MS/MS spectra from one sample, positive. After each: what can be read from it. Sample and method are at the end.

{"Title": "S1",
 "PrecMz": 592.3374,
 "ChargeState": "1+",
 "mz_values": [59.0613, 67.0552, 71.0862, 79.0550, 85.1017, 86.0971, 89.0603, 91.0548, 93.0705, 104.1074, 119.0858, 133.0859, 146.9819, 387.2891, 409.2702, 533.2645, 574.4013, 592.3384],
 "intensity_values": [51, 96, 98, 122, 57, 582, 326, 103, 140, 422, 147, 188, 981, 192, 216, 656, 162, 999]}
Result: Losses from the precursor: C3H9N to 533.2645. Likely the lipid LPC 22:5 (C30H52NO7P, [M+Na]+). Eluted at 3.4 min.

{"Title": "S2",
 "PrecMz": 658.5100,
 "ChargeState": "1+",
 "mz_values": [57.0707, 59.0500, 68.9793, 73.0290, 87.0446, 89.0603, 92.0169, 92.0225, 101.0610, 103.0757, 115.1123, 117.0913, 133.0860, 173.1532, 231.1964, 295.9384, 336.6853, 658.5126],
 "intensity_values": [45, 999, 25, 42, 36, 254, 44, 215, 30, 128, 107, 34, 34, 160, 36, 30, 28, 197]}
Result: Assigned ions: 103.0757 C5H11O2+, 89.0603 C4H9O2+, 59.0500 C3H7O+. Ion C33H72NO11+, likely [M+NH4]+ of C33H68O11; structure open. Likely class: Organooxygen compounds. Eluted at 3.2 min.

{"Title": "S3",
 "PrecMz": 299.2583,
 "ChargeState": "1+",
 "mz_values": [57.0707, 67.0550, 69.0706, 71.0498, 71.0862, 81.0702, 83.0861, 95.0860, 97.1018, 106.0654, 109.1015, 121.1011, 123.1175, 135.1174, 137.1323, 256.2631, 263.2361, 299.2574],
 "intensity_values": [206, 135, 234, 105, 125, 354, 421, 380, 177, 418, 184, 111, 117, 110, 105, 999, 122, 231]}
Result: Peaks explained: 95.0860 C7H11+, 83.0861 C6H11+. The ion is C18H35O3+. Eluted at 3.7 min.
Possible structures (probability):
  FA 18:1+1O, CCCCCCCCC1OC1CCCCCCCC(=O)O as [M+H]+ 0.25
  9,10-Dihydroxystearic acid, CCCCCCCCC(O)C(O)CCCCCCCC(=O)O as [M+H-H2O]+ 0.05
  none of these 0.70

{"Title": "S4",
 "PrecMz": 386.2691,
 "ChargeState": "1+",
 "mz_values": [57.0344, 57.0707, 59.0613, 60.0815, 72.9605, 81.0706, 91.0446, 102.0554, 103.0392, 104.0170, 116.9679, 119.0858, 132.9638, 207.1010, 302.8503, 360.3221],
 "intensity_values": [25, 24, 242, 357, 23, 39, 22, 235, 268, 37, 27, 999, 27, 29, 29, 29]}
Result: Candidate ion formulas, none certain: C24H36NO3+ 0.89. If right, neutral C24H35NO3, [M+H]+. Assuming C24H36NO3+: fragments: 119.0858 C9H11+, 103.0392 C4H7O3+, 102.0554 C4H8NO2+, 60.0815 C3H10N+. Eluted at 3.5 min.

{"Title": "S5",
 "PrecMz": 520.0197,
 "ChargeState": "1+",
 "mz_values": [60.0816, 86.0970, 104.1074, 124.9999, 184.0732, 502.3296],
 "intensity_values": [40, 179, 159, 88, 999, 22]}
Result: By mass alone: 104.1074 C5H14NO+, 86.0970 C5H12N+. Possible markers: 104.1074 (choline). Candidate ion formulas, none certain: C23H16Cl2NO9+ 0.08. Eluted at 3.1 min.

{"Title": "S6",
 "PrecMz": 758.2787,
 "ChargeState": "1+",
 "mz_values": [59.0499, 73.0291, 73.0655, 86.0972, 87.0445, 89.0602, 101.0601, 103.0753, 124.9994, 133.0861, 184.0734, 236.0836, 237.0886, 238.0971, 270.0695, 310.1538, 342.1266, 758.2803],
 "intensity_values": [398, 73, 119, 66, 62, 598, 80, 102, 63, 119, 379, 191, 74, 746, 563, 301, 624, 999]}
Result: By mass alone: 133.0861 C6H13O3+, 103.0753 C5H11O2+, 89.0602 C4H9O2+, 73.0655 C4H9O+, 59.0499 C3H7O+. Possible markers: 133.0861 (polyethylene glycol unit), 89.0602 (polyethylene glycol unit). Eluted at 3.2 min.

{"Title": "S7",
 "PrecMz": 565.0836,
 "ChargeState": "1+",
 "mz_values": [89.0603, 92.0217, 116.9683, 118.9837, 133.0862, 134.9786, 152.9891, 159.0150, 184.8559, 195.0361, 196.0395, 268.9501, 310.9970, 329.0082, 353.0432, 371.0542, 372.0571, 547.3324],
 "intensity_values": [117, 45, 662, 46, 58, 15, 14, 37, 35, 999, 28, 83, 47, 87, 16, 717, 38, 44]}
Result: By mass alone: 133.0862 C6H13O3+, 89.0603 C4H9O2+. Eluted at 3.5 min.

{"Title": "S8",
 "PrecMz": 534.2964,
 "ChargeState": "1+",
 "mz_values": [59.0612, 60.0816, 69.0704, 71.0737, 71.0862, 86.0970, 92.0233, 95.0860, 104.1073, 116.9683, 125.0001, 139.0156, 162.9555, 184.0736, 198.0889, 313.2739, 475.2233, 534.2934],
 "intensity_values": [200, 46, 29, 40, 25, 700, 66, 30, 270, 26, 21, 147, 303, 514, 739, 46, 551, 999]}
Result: Losses from the precursor: C3H9N to 475.2233. By mass alone: 104.1073 C5H14NO+, 86.0970 C5H12N+, 59.0612 C2H7N2+. Possible markers: 104.1073 (choline). Candidate ion formulas, none certain: C31H40N3O5+ 0.45. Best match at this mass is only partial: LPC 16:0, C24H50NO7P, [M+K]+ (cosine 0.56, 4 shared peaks). Eluted at 3.6 min.

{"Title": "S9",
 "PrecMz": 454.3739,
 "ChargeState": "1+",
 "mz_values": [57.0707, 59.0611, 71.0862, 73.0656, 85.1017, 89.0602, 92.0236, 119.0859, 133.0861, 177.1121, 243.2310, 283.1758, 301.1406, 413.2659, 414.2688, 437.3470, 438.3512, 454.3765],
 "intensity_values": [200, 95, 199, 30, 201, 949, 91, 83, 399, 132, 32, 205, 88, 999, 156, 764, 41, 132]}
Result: Assigned ions: 283.1758 C12H27O7+, 133.0861 C6H13O3+, 89.0602 C4H9O2+. The ion is C23H52NO7+. Likely class: Organooxygen compounds. Eluted at 3.5 min.

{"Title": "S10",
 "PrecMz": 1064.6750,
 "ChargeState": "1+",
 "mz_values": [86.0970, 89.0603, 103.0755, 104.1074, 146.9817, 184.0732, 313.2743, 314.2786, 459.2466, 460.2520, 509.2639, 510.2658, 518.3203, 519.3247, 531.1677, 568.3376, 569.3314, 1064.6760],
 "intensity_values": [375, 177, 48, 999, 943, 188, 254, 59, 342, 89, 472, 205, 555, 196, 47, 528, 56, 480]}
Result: By mass alone: 104.1074 C5H14NO+, 89.0603 C4H9O2+, 86.0970 C5H12N+. Possible markers: 104.1074 (choline), 89.0603 (polyethylene glycol unit). Eluted at 3.7 min.

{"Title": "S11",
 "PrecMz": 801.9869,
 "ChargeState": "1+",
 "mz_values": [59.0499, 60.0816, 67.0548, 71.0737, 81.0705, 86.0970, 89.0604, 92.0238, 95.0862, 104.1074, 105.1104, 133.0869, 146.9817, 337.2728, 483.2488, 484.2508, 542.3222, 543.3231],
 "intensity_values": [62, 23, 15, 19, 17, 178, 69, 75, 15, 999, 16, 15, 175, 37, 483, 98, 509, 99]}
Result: By mass alone: 104.1074 C5H14NO+, 89.0604 C4H9O2+, 86.0970 C5H12N+, 59.0499 C3H7O+. Possible markers: 104.1074 (choline). Eluted at 3.3 min.

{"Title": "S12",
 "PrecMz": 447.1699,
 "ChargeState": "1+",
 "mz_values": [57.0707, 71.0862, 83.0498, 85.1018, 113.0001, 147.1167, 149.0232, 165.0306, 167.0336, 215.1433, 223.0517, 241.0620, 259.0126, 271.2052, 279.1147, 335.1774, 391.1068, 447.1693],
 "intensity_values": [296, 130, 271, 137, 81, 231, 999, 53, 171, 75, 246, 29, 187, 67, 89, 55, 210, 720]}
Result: By mass alone: 85.1018 C6H13+, 83.0498 C5H7O+, 71.0862 C5H11+. Eluted at 3.3 min.

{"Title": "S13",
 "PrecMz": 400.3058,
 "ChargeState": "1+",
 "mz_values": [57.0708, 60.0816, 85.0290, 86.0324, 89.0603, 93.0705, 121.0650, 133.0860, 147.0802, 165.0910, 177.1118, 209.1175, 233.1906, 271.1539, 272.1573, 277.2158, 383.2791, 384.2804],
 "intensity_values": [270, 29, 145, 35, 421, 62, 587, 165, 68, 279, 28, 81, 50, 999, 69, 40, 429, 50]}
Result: Assigned ions: 209.1175 C12H17O3+, 165.0910 C10H13O2+, 147.0802 C10H11O+, 121.0650 C8H9O+, 85.0290 C4H5O2+, 57.0708 C4H9+. The ion is C22H42NO5+. Likely class: Benzene and substituted derivatives. Eluted at 3.1 min.

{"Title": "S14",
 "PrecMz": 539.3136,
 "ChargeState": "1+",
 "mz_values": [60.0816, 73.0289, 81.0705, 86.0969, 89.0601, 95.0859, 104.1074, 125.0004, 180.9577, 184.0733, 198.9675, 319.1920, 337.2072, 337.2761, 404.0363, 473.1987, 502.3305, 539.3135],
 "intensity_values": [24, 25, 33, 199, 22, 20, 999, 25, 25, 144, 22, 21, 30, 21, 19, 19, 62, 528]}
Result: By mass alone: 104.1074 C5H14NO+, 86.0969 C5H12N+. Possible markers: 104.1074 (choline). Eluted at 3.4 min.

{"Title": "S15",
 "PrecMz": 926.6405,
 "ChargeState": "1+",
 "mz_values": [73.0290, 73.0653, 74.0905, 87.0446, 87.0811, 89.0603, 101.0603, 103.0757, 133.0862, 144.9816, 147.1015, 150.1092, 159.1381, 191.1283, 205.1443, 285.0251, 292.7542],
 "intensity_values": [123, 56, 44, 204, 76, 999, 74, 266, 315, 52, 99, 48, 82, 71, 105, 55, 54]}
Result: By mass alone: 133.0862 C6H13O3+, 103.0757 C5H11O2+, 89.0603 C4H9O2+, 87.0446 C4H7O2+, 73.0290 C3H5O2+. Possible markers: 133.0862 (polyethylene glycol unit), 89.0603 (polyethylene glycol unit). Eluted at 3.2 min.

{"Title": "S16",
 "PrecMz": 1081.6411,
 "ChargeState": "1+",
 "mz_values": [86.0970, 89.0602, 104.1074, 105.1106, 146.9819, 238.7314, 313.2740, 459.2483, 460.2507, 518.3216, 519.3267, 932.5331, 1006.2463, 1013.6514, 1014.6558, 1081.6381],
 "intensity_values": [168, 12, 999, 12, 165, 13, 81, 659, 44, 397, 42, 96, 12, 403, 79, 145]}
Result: By mass alone: 104.1074 C5H14NO+, 86.0970 C5H12N+. Possible markers: 104.1074 (choline), 86.0970 (leucine or isoleucine immonium). Eluted at 3.8 min.

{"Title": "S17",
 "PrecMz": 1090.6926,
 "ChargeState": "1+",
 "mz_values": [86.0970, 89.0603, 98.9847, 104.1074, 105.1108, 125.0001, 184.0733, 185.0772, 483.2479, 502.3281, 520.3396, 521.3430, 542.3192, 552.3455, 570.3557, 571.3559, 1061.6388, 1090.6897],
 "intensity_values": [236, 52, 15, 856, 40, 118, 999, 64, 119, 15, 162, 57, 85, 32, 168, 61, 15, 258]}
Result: By mass alone: 104.1074 C5H14NO+, 89.0603 C4H9O2+, 86.0970 C5H12N+. Possible markers: 104.1074 (choline). Eluted at 3.3 min.

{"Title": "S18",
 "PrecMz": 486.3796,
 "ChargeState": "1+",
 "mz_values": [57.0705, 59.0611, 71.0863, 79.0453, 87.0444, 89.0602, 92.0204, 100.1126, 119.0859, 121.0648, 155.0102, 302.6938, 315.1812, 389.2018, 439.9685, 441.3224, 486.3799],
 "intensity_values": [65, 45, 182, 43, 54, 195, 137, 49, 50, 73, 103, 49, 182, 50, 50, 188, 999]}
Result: Losses from the precursor: C2H7N to 441.3224. Ion formula probably C27H52NO6+. This scan alone may not settle the call. Eluted at 3.6 min.

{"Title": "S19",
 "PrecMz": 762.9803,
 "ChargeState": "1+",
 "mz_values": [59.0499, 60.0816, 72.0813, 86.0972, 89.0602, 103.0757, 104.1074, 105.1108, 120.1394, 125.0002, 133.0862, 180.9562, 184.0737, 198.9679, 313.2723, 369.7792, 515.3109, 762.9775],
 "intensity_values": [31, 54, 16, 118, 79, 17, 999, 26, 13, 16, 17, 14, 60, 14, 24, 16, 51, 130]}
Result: By mass alone: 104.1074 C5H14NO+, 89.0602 C4H9O2+, 86.0972 C5H12N+. Possible markers: 104.1074 (choline). Eluted at 3.8 min.

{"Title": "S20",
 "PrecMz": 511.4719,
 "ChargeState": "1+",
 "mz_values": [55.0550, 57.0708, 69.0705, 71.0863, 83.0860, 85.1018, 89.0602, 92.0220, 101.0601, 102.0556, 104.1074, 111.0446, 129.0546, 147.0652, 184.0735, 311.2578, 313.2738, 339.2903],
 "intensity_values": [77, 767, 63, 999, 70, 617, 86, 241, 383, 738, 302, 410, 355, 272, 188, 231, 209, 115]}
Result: Peaks explained: 111.0446 C6H7O2+, 85.1018 C6H13+, 71.0863 C5H11+, 57.0708 C4H9+. Ion formula probably C32H63O4+. Eluted at 3.4 min.

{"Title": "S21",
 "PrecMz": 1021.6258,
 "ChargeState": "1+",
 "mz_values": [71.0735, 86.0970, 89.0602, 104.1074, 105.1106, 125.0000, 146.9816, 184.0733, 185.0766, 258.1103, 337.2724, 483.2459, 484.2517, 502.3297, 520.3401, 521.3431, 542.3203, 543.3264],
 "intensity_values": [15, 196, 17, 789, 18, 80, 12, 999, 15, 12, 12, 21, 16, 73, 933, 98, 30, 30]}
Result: By mass alone: 104.1074 C5H14NO+, 86.0970 C5H12N+. Possible markers: 104.1074 (choline). Eluted at 3.3 min.

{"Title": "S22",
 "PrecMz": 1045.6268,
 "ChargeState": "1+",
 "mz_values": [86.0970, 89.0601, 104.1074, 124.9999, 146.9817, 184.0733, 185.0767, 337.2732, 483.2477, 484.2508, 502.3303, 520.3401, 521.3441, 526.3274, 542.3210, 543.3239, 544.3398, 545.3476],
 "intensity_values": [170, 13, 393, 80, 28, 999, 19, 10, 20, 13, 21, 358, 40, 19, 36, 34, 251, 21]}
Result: By mass alone: 104.1074 C5H14NO+, 86.0970 C5H12N+. Possible markers: 104.1074 (choline). Eluted at 3.2 min.

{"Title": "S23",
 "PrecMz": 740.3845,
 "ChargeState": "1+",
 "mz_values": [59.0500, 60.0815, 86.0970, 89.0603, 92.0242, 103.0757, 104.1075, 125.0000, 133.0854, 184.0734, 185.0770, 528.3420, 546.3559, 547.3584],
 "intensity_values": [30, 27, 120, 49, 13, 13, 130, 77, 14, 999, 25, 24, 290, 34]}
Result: By mass alone: 104.1075 C5H14NO+, 86.0970 C5H12N+. Eluted at 3.4 min.

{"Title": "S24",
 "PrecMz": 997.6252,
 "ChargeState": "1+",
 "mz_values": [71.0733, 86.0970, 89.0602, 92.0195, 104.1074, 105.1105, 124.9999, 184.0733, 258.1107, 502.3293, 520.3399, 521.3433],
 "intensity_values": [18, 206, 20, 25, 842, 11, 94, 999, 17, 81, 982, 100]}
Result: By mass alone: 104.1074 C5H14NO+, 86.0970 C5H12N+. Possible markers: 104.1074 (choline). Eluted at 3.3 min.

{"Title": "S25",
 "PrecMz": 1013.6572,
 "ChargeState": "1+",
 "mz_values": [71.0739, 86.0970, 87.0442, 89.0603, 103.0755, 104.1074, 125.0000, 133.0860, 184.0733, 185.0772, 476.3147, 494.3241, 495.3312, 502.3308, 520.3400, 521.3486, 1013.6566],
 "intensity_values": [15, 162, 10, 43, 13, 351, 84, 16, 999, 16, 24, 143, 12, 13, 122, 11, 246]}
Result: By mass alone: 104.1074 C5H14NO+, 86.0970 C5H12N+. Possible markers: 104.1074 (choline). Eluted at 3.1 min.

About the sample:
Organism or sample type: Homo sapiens
Acquired on: Q-Exactive MS
Study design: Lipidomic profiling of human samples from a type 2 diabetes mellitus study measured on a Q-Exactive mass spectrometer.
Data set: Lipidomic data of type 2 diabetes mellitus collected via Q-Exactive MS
